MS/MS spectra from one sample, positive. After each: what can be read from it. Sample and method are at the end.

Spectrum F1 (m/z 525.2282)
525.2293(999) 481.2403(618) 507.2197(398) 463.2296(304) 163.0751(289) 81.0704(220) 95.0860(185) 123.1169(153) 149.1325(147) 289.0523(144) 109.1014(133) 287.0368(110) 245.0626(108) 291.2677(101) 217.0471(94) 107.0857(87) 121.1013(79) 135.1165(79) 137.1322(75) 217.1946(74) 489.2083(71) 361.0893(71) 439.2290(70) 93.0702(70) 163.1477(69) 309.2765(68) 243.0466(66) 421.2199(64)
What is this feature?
Ion C24H38NaO11+, likely [M+Na]+ of C24H38O11; structure open. This scan alone may not settle the call. Eluted at 219 s.
Fragment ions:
  m/z 81.0704 C6H9+
  m/z 93.0702 C7H9+
  m/z 95.0860 C7H11+
  m/z 107.0857 C8H11+
  m/z 109.1014 C8H13+
  m/z 121.1013 C9H13+
  m/z 123.1169 C9H15+
  m/z 135.1165 C10H15+
  m/z 137.1322 C10H17+
  m/z 149.1325 C11H17+
  m/z 163.0751 C10H11O2+
  m/z 163.1477 C12H19+
  m/z 217.0471 C10H10NaO4+
  m/z 217.1946 C16H25+
  m/z 243.0466 C8H12NaO7+
  m/z 245.0626 C8H14NaO7+
  m/z 287.0368 C9H12NaO9+
  m/z 289.0523 C9H14NaO9+
  m/z 291.2677 C20H35O+
  m/z 421.2199 C21H34NaO7+
  m/z 439.2290 C21H36NaO8+
  m/z 463.2296 C23H36NaO8+
  m/z 481.2403 C23H38NaO9+
  m/z 507.2197 C24H36NaO10+
  m/z 525.2293 C24H38NaO11+ precursor

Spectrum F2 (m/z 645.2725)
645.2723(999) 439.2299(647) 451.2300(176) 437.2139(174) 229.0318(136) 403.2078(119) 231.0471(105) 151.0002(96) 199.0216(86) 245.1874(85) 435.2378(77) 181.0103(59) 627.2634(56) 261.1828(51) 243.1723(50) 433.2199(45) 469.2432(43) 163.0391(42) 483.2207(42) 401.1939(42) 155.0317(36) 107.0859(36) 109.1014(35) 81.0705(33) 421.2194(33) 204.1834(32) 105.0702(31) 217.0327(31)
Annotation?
Ion C28H46NaO15+, likely [M+Na]+ of C28H46O15; structure open. Eluted at 226 s.
Fragment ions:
  m/z 81.0705 C6H9+
  m/z 105.0702 C8H9+
  m/z 107.0859 C8H11+
  m/z 109.1014 C8H13+
  m/z 151.0002 C5H4NaO4+
  m/z 155.0317 C5H8NaO4+
  m/z 163.0391 C9H7O3+
  m/z 181.0103 C6H6NaO5+
  m/z 199.0216 C6H8NaO6+
  m/z 217.0327 C6H10NaO7+
  m/z 229.0318 C7H10NaO7+
  m/z 231.0471 C7H12NaO7+
  m/z 243.1723 C15H24NaO+
  m/z 245.1874 C15H26NaO+
  m/z 261.1828 C15H26NaO2+
  m/z 401.1939 C21H30NaO6+
  m/z 403.2078 C21H32NaO6+
  m/z 421.2194 C21H34NaO7+
  m/z 433.2199 C22H34NaO7+
  m/z 435.2378 C24H35O7+
  m/z 437.2139 C21H34NaO8+
  m/z 439.2299 C21H36NaO8+
  m/z 451.2300 C22H36NaO8+
  m/z 469.2432 C24H37O9+
  m/z 483.2207 C22H36NaO10+
  m/z 627.2634 C28H44NaO14+
  m/z 645.2723 C28H46NaO15+ precursor

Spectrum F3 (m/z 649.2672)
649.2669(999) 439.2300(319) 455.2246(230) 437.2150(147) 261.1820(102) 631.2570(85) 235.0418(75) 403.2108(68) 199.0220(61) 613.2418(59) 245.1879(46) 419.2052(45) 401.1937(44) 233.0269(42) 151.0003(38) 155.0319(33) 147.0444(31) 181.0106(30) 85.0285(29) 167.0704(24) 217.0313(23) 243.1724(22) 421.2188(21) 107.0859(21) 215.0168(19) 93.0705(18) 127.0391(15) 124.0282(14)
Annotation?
Ion C27H46NaO16+, likely [M+Na]+ of C27H46O16; structure open. Eluted at 216 s.
Fragment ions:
  m/z 85.0285 C4H5O2+
  m/z 93.0705 C7H9+
  m/z 107.0859 C8H11+
  m/z 127.0391 C6H7O3+
  m/z 147.0444 C9H7O2+
  m/z 151.0003 C5H4NaO4+
  m/z 155.0319 C5H8NaO4+
  m/z 167.0704 C9H11O3+
  m/z 181.0106 C6H6NaO5+
  m/z 199.0220 C6H8NaO6+
  m/z 215.0168 C6H8NaO7+
  m/z 217.0313 C6H10NaO7+
  m/z 233.0269 C6H10NaO8+
  m/z 235.0418 C6H12NaO8+
  m/z 243.1724 C15H24NaO+
  m/z 245.1879 C15H26NaO+
  m/z 261.1820 C15H26NaO2+
  m/z 419.2052 C21H32NaO7+
  m/z 421.2188 C21H34NaO7+
  m/z 437.2150 C21H34NaO8+
  m/z 439.2300 C21H36NaO8+
  m/z 455.2246 C21H36NaO9+
  m/z 631.2570 C27H44NaO15+
  m/z 649.2669 C27H46NaO16+ precursor

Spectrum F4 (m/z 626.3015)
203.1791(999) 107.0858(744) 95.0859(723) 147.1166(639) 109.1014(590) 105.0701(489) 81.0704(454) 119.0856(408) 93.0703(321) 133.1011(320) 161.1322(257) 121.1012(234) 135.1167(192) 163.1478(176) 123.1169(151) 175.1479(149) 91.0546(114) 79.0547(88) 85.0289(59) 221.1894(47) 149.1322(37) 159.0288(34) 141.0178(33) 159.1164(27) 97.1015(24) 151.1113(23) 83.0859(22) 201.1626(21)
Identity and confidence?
Ion C27H48NO15+, likely [M+NH4]+ of C27H44O15; structure open. Eluted at 223 s.
Fragment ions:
  m/z 79.0547 C6H7+
  m/z 81.0704 C6H9+
  m/z 85.0289 C4H5O2+
  m/z 91.0546 C7H7+
  m/z 93.0703 C7H9+
  m/z 95.0859 C7H11+
  m/z 105.0701 C8H9+
  m/z 107.0858 C8H11+
  m/z 109.1014 C8H13+
  m/z 119.0856 C9H11+
  m/z 121.1012 C9H13+
  m/z 123.1169 C9H15+
  m/z 133.1011 C10H13+
  m/z 135.1167 C10H15+
  m/z 147.1166 C11H15+
  m/z 161.1322 C12H17+
  m/z 163.1478 C12H19+
  m/z 175.1479 C13H19+
  m/z 203.1791 C15H23+
  m/z 221.1894 C15H25O+

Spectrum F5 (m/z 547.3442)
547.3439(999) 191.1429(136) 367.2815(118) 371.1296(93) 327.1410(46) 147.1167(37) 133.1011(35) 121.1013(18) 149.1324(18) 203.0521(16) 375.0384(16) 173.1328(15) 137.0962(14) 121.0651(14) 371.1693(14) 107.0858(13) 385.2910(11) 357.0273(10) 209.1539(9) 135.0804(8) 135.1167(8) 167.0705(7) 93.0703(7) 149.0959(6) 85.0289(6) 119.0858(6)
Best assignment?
Best ion formula, uncertain: C26H52NaO10+. This scan alone may not settle the call. Eluted at 217 s.
Fragment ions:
  m/z 85.0289 C4H5O2+
  m/z 93.0703 C7H9+
  m/z 107.0858 C8H11+
  m/z 119.0858 C9H11+
  m/z 121.0651 C8H9O+
  m/z 121.1013 C9H13+
  m/z 133.1011 C10H13+
  m/z 135.0804 C9H11O+
  m/z 135.1167 C10H15+
  m/z 137.0962 C9H13O+
  m/z 147.1167 C11H15+
  m/z 149.0959 C10H13O+
  m/z 149.1324 C11H17+
  m/z 167.0705 C9H11O3+
  m/z 173.1328 C13H17+
  m/z 191.1429 C13H19O+
  m/z 203.0521 C6H12NaO6+
  m/z 209.1539 C13H21O2+
  m/z 367.2815 C20H40NaO4+
  m/z 547.3439 C26H52NaO10+ precursor

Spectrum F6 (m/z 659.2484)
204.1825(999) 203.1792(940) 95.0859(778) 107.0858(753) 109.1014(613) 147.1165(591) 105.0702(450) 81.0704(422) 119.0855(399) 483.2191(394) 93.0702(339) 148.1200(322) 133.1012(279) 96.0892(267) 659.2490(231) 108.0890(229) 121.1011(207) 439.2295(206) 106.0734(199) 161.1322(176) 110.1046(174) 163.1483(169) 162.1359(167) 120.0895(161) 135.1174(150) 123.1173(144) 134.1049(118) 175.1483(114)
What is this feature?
Ion C28H44NaO16+, likely [M+Na]+ of C28H44O16; structure open. Another ion of the same compound would help confirm this. Eluted at 221 s.
Fragment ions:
  m/z 81.0704 C6H9+
  m/z 93.0702 C7H9+
  m/z 95.0859 C7H11+
  m/z 105.0702 C8H9+
  m/z 107.0858 C8H11+
  m/z 109.1014 C8H13+
  m/z 119.0855 C9H11+
  m/z 121.1011 C9H13+
  m/z 123.1173 C9H15+
  m/z 133.1012 C10H13+
  m/z 135.1174 C10H15+
  m/z 147.1165 C11H15+
  m/z 161.1322 C12H17+
  m/z 163.1483 C12H19+
  m/z 175.1483 C13H19+
  m/z 203.1792 C15H23+
  m/z 439.2295 C21H36NaO8+
  m/z 483.2191 C22H36NaO10+
  m/z 659.2490 C28H44NaO16+ precursor

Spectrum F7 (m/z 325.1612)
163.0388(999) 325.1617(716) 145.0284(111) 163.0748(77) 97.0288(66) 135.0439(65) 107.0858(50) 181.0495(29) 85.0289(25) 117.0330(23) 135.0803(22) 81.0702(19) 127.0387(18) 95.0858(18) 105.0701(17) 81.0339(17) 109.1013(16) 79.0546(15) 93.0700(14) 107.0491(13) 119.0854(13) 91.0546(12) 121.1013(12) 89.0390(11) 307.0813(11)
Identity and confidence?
Best ion formula, uncertain: C15H26NaO6+. Another ion of the same compound would help confirm this. Eluted at 217 s.
Fragment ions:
  m/z 97.0288 C5H5O2+
  m/z 107.0858 C8H11+
  m/z 135.0439 C8H7O2+
  m/z 145.0284 C9H5O2+
  m/z 163.0388 C9H7O3+
  m/z 163.0748 C10H11O2+
  m/z 325.1617 C15H26NaO6+ precursor

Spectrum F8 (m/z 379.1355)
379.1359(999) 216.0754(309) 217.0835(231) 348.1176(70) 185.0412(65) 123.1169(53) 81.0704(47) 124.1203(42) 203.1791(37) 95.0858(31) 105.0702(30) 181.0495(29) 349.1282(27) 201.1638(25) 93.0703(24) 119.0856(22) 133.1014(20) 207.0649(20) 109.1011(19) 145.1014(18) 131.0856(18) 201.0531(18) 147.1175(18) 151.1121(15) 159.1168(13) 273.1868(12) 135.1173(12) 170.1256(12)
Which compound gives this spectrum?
Tentatively Acantrifoside E, CC=Cc1cc(OC)c(OC2OC(CO)C(O)C(O)C2O)c(OC)c1 or a related isomer (C17H24O8, [M+Na]+). Eluted at 225 s.
Fragment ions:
  m/z 81.0704 C6H9+
  m/z 93.0703 C7H9+
  m/z 95.0858 C7H11+
  m/z 105.0702 C8H9+
  m/z 109.1011 C8H13+
  m/z 119.0856 C9H11+
  m/z 123.1169 C9H15+
  m/z 131.0856 C10H11+
  m/z 133.1014 C10H13+
  m/z 145.1014 C11H13+
  m/z 147.1175 C11H15+
  m/z 151.1121 C10H15O+
  m/z 159.1168 C12H15+
  m/z 181.0495 C9H9O4+
  m/z 185.0412 C6H10NaO5+
  m/z 201.0531 C10H10NaO3+
  m/z 207.0649 C11H11O4+
  m/z 216.0754 C11H13NaO3+•
  m/z 217.0835 C11H14NaO3+
  m/z 348.1176 C16H21NaO7+•
  m/z 379.1359 C17H24NaO8+ precursor

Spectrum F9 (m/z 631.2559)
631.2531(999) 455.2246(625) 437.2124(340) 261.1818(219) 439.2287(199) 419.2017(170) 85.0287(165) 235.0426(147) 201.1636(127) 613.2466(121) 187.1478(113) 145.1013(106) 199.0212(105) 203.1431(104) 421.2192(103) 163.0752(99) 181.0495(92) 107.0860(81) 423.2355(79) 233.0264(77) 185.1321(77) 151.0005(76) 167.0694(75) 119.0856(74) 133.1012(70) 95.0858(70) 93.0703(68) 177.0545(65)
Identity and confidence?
Precursor loses H2O to 613.2466, C6H8O6 to 455.2246. Low-mass fragments fit 145.1013 C11H13+, 133.1012 C10H13+, 119.0856 C9H11+, 107.0860 C8H11+, 95.0858 C7H11+, 93.0703 C7H9+, 85.0287 C4H5O2+. Formula candidates: C24H43N2O17+, score 0.30. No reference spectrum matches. Eluted at 225 s.

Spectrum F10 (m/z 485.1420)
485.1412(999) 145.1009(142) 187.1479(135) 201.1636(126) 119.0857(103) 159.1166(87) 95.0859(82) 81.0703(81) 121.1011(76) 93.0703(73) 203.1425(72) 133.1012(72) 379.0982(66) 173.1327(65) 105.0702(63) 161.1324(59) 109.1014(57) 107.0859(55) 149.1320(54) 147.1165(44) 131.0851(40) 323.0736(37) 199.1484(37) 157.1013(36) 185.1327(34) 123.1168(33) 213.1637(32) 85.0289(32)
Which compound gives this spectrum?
Low-mass fragments fit 173.1327 C13H17+, 161.1324 C12H17+, 159.1166 C12H15+, 157.1013 C12H13+, 149.1320 C11H17+, 147.1165 C11H15+, 145.1009 C11H13+, 133.1012 C10H13+, 131.0851 C10H11+, 123.1168 C9H15+, 121.1011 C9H13+, 119.0857 C9H11+, 109.1014 C8H13+, 107.0859 C8H11+, 105.0702 C8H9+, 95.0859 C7H11+, 93.0703 C7H9+, 85.0289 C4H5O2+, 81.0703 C6H9+. Formula candidates: C17H29N2O12S+, score 0.23; C25H25O10+, score 0.13. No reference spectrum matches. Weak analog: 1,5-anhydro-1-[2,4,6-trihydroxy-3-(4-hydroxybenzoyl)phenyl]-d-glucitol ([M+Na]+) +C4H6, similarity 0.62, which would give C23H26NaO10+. Eluted at 221 s.

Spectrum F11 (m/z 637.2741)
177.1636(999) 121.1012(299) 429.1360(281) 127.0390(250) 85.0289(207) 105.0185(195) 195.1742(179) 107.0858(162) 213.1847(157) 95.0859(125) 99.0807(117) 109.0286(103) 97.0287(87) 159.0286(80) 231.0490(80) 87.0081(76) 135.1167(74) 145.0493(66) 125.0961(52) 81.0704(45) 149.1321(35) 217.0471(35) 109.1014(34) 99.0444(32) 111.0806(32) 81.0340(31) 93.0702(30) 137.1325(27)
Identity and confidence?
Low-mass fragments fit 135.1167 C10H15+, 127.0390 C6H7O3+, 125.0961 C8H13O+, 121.1012 C9H13+, 109.0286 C6H5O2+, 107.0858 C8H11+, 105.0185 C3H5O4+, 99.0807 C6H11O+, 97.0287 C5H5O2+, 95.0859 C7H11+, 87.0081 C3H3O3+, 85.0289 C4H5O2+. Formula candidates: C25H51O14P2+, score 0.18. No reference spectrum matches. Eluted at 221 s.

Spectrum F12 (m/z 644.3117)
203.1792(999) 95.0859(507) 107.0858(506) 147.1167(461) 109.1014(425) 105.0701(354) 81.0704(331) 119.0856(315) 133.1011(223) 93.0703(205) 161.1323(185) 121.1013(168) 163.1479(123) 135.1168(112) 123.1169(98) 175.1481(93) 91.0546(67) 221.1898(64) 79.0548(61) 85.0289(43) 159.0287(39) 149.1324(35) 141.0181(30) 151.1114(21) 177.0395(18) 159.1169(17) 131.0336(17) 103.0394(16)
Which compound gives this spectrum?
Best ion formula, uncertain: C27H50NO16+. Another ion of the same compound would help confirm this. Eluted at 216 s.
Fragment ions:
  m/z 79.0548 C6H7+
  m/z 81.0704 C6H9+
  m/z 85.0289 C4H5O2+
  m/z 91.0546 C7H7+
  m/z 93.0703 C7H9+
  m/z 95.0859 C7H11+
  m/z 105.0701 C8H9+
  m/z 107.0858 C8H11+
  m/z 109.1014 C8H13+
  m/z 119.0856 C9H11+
  m/z 121.1013 C9H13+
  m/z 123.1169 C9H15+
  m/z 133.1011 C10H13+
  m/z 135.1168 C10H15+
  m/z 147.1167 C11H15+
  m/z 161.1323 C12H17+
  m/z 163.1479 C12H19+
  m/z 175.1481 C13H19+
  m/z 203.1792 C15H23+
  m/z 221.1898 C15H25O+

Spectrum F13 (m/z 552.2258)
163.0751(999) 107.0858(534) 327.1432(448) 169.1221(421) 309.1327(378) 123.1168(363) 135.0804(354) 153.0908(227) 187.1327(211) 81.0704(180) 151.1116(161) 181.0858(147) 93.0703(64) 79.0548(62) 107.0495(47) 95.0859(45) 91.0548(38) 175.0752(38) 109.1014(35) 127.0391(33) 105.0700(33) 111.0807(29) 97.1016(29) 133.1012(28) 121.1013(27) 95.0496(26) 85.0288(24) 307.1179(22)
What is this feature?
Ion C23H38NO14+, likely [M+NH4]+ of C23H34O14; structure open. Eluted at 222 s.
Fragment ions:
  m/z 79.0548 C6H7+
  m/z 81.0704 C6H9+
  m/z 93.0703 C7H9+
  m/z 95.0859 C7H11+
  m/z 107.0495 C7H7O+
  m/z 107.0858 C8H11+
  m/z 123.1168 C9H15+
  m/z 135.0804 C9H11O+
  m/z 151.1116 C10H15O+
  m/z 153.0908 C9H13O2+
  m/z 163.0751 C10H11O2+
  m/z 169.1221 C10H17O2+
  m/z 181.0858 C10H13O3+
  m/z 187.1327 C10H19O3+
  m/z 309.1327 C16H21O6+
  m/z 327.1432 C16H23O7+

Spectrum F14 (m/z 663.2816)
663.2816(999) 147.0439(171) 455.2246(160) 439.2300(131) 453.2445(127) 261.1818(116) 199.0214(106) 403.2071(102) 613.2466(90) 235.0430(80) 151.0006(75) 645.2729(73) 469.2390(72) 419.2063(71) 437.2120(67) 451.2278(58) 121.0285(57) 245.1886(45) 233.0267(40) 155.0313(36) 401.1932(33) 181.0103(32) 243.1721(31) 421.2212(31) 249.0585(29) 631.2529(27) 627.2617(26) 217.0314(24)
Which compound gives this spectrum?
Best ion formula, uncertain: C28H48NaO16+. Another ion of the same compound would help confirm this. Eluted at 223 s.
Fragment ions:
  m/z 121.0285 C7H5O2+
  m/z 147.0439 C9H7O2+
  m/z 151.0006 C5H4NaO4+
  m/z 155.0313 C5H8NaO4+
  m/z 181.0103 C6H6NaO5+
  m/z 199.0214 C6H8NaO6+
  m/z 217.0314 C6H10NaO7+
  m/z 233.0267 C6H10NaO8+
  m/z 235.0430 C6H12NaO8+
  m/z 243.1721 C15H24NaO+
  m/z 245.1886 C15H26NaO+
  m/z 249.0585 C7H14NaO8+
  m/z 261.1818 C15H26NaO2+
  m/z 421.2212 C21H34NaO7+
  m/z 439.2300 C21H36NaO8+
  m/z 453.2445 C22H38NaO8+
  m/z 455.2246 C21H36NaO9+
  m/z 645.2729 C28H46NaO15+
  m/z 663.2816 C28H48NaO16+ precursor

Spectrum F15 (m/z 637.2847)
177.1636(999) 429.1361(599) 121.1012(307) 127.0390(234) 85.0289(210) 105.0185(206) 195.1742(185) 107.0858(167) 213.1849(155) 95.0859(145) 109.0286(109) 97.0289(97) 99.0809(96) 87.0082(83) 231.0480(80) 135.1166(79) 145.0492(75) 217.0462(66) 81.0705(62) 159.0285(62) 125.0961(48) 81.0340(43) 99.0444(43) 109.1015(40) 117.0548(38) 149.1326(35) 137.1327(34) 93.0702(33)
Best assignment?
Low-mass fragments fit 135.1166 C10H15+, 127.0390 C6H7O3+, 121.1012 C9H13+, 109.0286 C6H5O2+, 107.0858 C8H11+, 105.0185 C3H5O4+, 99.0809 C6H11O+, 97.0289 C5H5O2+, 95.0859 C7H11+, 87.0082 C3H3O3+, 85.0289 C4H5O2+. No formula scored well. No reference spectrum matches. Eluted at 222 s.

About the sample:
Sample origin: Stachytarpheta cayennensis
Acquired on: Q Exactive
Run details: material: plant; latitude and longitude as deposited: 21.62 N, 158.01 W; extract: methanol-water (4:1); method: C18 reverse phase, positive mode, Q Exactive
Dataset: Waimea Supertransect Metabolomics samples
